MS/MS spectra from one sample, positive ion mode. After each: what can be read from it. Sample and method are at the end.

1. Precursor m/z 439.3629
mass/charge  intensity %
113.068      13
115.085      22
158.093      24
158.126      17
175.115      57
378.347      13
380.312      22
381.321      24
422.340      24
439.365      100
Ion formula C24H47N4O3+; adduct and structure open. Eluted at 12.3 min.

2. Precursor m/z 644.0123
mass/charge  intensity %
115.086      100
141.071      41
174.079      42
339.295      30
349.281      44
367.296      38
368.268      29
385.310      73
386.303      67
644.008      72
By mass alone: 141.071 C11H9+, 115.086 C5H11N2O+. Eluted at 12.4 min.

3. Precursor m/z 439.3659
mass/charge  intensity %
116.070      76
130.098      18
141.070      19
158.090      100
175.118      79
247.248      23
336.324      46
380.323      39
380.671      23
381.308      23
By mass alone: 141.070 C11H9+, 116.070 C5H10NO2+. Eluted at 12.3 min.

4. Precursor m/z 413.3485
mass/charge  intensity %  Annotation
115.086      19           C5H11N2O+
116.070      27           C5H10NO2+
130.092      19
158.093      89           C6H12N3O2+
175.119      84           C6H15N4O2+
176.122      12
354.299      23           C21H40NO3+ (CH5N3 lost)
396.337      21
411.333      14
413.346      100          precursor
Tentatively C16:0 N-Acyl Arginine, CCCCCCCCCCCCCCCC(=O)NC(CCCN=C(N)N)C(=O)O or a related isomer (C22H44N4O3, [M+H]+). Eluted at 12.3 min.
Candidates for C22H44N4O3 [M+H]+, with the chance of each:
C16:0 N-Acyl Arginine, CCCCCCCCCCCCCCCC(=O)NC(CCCN=C(N)N)C(=O)O: 0.16
none of these: 0.84

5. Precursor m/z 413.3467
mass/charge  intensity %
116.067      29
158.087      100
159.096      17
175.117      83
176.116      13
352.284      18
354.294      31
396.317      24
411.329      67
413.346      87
Ion formula C22H45N4O3+; adduct and structure open. Much of the strong signal is not assigned to this ion. Eluted at 12.3 min.

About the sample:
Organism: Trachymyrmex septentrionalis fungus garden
MS platform: maXis
Preparation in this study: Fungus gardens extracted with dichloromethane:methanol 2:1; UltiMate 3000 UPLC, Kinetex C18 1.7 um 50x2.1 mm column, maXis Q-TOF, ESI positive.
Material: fungus garden
Extract: dichloromethane-methanol 2:1
Latitude and longitude as deposited: 34.92 N, 79.35 W
Method: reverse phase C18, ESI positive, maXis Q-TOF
Study: IIN - Fungus-growing T. septentrionalis Gardens Extracts LC-MS/MS
Keywords: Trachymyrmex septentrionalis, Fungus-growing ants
